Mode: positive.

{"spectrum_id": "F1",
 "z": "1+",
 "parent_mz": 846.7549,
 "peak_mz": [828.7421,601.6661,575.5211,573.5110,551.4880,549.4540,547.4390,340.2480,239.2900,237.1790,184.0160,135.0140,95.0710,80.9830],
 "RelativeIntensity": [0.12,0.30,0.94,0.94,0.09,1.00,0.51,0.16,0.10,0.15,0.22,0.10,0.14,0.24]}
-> Tentative composition C53H100NO6+. Elutes at 2661 s.

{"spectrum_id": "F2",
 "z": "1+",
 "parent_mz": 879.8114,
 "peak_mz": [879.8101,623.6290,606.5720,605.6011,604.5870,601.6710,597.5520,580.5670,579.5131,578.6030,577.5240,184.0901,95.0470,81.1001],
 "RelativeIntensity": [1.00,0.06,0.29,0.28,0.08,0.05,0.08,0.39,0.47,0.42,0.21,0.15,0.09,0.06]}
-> Tentative composition C54H107N2O6+. Another ion of the same compound would help confirm this. Elutes at 2661 s.

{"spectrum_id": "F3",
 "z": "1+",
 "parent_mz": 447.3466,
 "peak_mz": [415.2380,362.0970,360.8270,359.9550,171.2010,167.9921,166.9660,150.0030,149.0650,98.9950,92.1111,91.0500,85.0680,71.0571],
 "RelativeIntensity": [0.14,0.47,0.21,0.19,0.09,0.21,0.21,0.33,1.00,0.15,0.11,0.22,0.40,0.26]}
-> Tentative composition C28H47O4+. Much of the strong signal is not assigned to this ion. Elutes at 2662 s.

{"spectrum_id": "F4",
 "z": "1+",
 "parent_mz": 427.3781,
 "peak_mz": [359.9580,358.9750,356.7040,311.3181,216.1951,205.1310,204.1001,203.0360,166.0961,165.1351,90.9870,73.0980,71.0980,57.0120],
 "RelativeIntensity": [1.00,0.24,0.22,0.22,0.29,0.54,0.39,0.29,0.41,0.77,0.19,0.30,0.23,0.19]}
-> Composition C26H51O4+; not identified further. A better scan would help confirm this. Much of the strong signal is not assigned to this ion. Elutes at 2662 s.

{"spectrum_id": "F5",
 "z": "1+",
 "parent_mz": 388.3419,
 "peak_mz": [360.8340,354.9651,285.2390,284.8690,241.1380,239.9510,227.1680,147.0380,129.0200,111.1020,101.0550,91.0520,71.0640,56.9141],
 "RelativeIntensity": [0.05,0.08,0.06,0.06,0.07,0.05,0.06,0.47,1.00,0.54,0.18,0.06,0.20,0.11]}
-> Tentative composition C22H46NO4+. Much of the strong signal is not assigned to this ion. Elutes at 2662 s.

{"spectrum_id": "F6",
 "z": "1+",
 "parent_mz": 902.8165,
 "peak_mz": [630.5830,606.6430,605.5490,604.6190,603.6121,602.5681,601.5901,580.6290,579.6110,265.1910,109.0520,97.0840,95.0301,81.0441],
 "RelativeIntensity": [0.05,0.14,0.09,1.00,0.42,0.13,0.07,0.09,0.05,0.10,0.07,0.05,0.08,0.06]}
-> Tentative composition C57H108NO6+. Elutes at 2662 s.

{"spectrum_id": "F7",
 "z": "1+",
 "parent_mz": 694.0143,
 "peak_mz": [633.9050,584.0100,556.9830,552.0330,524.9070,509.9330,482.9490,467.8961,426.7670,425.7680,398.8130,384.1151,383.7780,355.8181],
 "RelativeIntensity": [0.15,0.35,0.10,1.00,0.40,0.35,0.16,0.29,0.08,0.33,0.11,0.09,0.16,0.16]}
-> Reads as inorganic or metal-containing ion. Elutes at 2662 s.

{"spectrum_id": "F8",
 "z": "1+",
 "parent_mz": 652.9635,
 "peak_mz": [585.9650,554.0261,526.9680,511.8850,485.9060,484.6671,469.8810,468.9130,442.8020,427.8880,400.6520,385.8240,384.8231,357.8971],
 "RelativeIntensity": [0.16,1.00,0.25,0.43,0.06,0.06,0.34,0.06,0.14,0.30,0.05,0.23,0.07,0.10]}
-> Reads as inorganic or metal-containing ion. Elutes at 2662 s.

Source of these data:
Source: Homo sapiens
MS platform: Orbitrap Eclipse
Study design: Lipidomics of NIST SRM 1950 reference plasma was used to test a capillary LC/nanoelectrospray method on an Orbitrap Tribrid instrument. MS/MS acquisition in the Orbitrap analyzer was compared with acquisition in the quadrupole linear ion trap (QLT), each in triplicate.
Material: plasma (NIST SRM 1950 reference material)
Method: MS/MS in quadrupole linear ion trap
Project: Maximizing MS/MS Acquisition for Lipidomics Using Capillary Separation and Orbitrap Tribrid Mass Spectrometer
